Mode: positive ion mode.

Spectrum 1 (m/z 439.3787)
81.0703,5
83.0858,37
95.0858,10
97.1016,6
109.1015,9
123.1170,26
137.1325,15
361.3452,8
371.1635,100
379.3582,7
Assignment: Tentative composition C27H51O4+. RT = 12.1 min

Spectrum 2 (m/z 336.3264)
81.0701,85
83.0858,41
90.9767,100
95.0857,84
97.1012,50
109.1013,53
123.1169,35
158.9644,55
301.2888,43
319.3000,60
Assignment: The ion is C22H42NO+. Confidence 0.97. RT = 12.2 min.
Fragment ions: 81.0701 = C6H9+ | 83.0858 = C6H11+ | 95.0857 = C7H11+ | 97.1012 = C7H13+ | 109.1013 = C8H13+ | 123.1169 = C9H15+ | 301.2888 = C22H37+ (loss of H2O + NH3) | 319.3000 = C22H39O+ (loss of NH3)

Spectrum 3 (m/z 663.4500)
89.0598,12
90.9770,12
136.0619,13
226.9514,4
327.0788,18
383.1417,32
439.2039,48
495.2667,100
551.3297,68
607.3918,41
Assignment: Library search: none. Formula: undetermined. By mass alone: 136.0619 C5H6N5+, 89.0598 C4H9O2+. RT = 13.1 min

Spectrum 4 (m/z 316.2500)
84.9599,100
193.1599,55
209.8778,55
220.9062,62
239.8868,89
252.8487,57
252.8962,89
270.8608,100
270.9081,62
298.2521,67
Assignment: Tentative composition C17H34NO4+. This scan alone may not settle the call. RT = 13.3 min

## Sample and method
Source given for the study: environmental samples
Mass spectrometer: Q Exactive
Preparation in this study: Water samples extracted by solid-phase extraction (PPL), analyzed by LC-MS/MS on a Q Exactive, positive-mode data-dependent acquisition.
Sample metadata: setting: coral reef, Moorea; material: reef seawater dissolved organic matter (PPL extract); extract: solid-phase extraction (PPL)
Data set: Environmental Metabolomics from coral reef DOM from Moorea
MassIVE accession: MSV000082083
